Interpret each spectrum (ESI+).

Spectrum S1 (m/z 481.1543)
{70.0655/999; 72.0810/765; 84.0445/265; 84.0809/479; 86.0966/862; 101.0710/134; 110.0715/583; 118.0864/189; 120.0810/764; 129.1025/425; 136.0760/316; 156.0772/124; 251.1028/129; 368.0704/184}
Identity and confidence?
Tentative composition C18H26N4NaO10+. This ion alone may not settle the call. RT = 2.2 min.
Peak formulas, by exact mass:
70.0655 = C4H8N+
72.0810 = C4H10N+
84.0445 = C4H6NO+
84.0809 = C5H10N+
86.0966 = C5H12N+
101.0710 = C4H9N2O+
110.0715 = C5H8N3+
118.0864 = C5H12NO2+
120.0810 = C8H10N+
129.1025 = C6H13N2O+
136.0760 = C8H10NO+
156.0772 = C6H10N3O2+
251.1028 = C12H15N2O4+
368.0704 = C12H15N3NaO9+ (loss of C6H11NO)

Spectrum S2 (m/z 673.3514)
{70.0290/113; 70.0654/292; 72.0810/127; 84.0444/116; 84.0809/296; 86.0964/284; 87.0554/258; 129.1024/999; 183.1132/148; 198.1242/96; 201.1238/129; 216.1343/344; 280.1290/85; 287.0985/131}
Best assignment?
Tentative composition C28H49N8O11+. RT = 2.2 min.
Peak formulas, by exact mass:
70.0290 = C3H4NO+
70.0654 = C4H8N+
72.0810 = C4H10N+
84.0444 = C4H6NO+
84.0809 = C5H10N+
86.0964 = C5H12N+
87.0554 = C3H7N2O+
129.1024 = C6H13N2O+
183.1132 = C9H15N2O2+
198.1242 = C9H16N3O2+
201.1238 = C9H17N2O3+
216.1343 = C9H18N3O3+
280.1290 = C13H18N3O4+

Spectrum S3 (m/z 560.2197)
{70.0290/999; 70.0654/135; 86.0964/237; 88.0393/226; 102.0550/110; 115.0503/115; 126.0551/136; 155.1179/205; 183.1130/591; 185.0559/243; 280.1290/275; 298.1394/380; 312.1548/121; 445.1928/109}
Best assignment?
Tentative formulas, best first: C22H34N5O12+, score 0.63. The first would be C22H33N5O12 as [M+H]+. Under C22H34N5O12+: fragments: 445.1928 C18H29N4O9+, 312.1548 C14H22N3O5+, 298.1394 C13H20N3O5+, 280.1290 C13H18N3O4+, 185.0559 C7H9N2O4+, 183.1130 C9H15N2O2+, 155.1179 C8H15N2O+, 126.0551 C6H8NO2+, 115.0503 C4H7N2O2+, 102.0550 C4H8NO2+, 88.0393 C3H6NO2+, 86.0964 C5H12N+, 70.0654 C4H8N+, 70.0290 C3H4NO+. RT = 2.3 min

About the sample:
Source: Homo sapiens
Acquired on: Q Exactive
Preparation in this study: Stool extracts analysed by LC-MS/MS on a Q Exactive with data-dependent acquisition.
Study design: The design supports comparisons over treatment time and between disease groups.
This injection: time: week 1; clinical group: ulcerative colitis; material: feces
Title: Untargeted Metabolomics Samples UCSD
Repository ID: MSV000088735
